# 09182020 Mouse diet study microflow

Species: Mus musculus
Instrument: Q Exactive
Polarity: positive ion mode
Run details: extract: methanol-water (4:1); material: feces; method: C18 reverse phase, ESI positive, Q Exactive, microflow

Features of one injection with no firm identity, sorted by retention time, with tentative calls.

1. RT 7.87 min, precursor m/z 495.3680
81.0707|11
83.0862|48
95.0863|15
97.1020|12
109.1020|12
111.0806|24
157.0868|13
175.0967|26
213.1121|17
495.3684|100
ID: Fragments with one fitting formula: 111.0806 C7H11O+.

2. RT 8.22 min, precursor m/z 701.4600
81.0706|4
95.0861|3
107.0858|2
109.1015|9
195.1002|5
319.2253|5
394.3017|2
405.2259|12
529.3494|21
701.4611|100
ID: Fragments with one fitting formula: 109.1015 C8H13+, 107.0858 C8H11+, 95.0861 C7H11+.

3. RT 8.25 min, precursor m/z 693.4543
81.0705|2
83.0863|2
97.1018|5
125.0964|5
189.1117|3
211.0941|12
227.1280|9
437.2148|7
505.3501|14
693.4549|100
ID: Tentative composition C37H66NaO10+.
Peak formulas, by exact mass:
- 81.0705 = C6H9+
- 83.0863 = C6H11+
- 97.1018 = C7H13+
- 125.0964 = C8H13O+
- 189.1117 = C9H17O4+
- 211.0941 = C9H16NaO4+
- 227.1280 = C12H19O4+
- 437.2148 = C21H34NaO8+
- 505.3501 = C28H50NaO6+
- 693.4549 = C37H66NaO10+ (precursor)

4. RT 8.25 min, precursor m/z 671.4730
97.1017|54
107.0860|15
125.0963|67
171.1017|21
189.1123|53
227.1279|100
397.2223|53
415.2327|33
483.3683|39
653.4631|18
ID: Tentative composition C37H67O10+.
Peak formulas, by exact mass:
- 97.1017 = C7H13+
- 107.0860 = C8H11+
- 125.0963 = C8H13O+
- 171.1017 = C9H15O3+
- 189.1123 = C9H17O4+
- 227.1279 = C12H19O4+
- 397.2223 = C21H33O7+
- 415.2327 = C21H35O8+
- 483.3683 = C28H51O6+
- 653.4631 = C37H65O9+ (H2O lost)

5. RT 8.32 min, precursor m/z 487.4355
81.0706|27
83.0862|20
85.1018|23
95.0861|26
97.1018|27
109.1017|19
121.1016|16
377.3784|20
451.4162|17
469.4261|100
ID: Likely the lipid MG 26:0;O (C29H58O5, [M+H]+).
Peak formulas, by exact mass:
- 81.0706 = C6H9+
- 83.0862 = C6H11+
- 85.1018 = C6H13+
- 95.0861 = C7H11+
- 97.1018 = C7H13+
- 109.1017 = C8H13+
- 377.3784 = C26H49O+
- 451.4162 = C29H55O3+ (2 H2O lost)
- 469.4261 = C29H57O4+ (H2O lost)

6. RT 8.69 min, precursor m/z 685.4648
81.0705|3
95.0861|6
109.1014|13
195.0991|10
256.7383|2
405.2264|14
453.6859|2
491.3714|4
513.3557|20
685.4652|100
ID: Tentative composition C39H66NaO8+.
Peak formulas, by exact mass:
- 81.0705 = C6H9+
- 95.0861 = C7H11+
- 109.1014 = C8H13+
- 195.0991 = C9H16NaO3+
- 405.2264 = C21H34NaO6+
- 491.3714 = C28H52NaO5+
- 513.3557 = C30H50NaO5+
- 685.4652 = C39H66NaO8+ (precursor)

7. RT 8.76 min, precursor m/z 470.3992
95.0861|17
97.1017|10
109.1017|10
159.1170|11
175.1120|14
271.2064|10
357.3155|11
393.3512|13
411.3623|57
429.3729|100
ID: Tentative formulas, best first: C31H52NO2+ (score 0.87, explains 83%). Top candidate: [M+H]+ of C31H51NO2. Assuming C31H52NO2+: fragments: 429.3729 C29H49O2+, 411.3623 C29H47O+, 357.3155 C25H41O+, 271.2064 C19H27O+, 175.1120 C12H15O+, 159.1170 C12H15+, 109.1017 C8H13+, 97.1017 C7H13+, 95.0861 C7H11+.
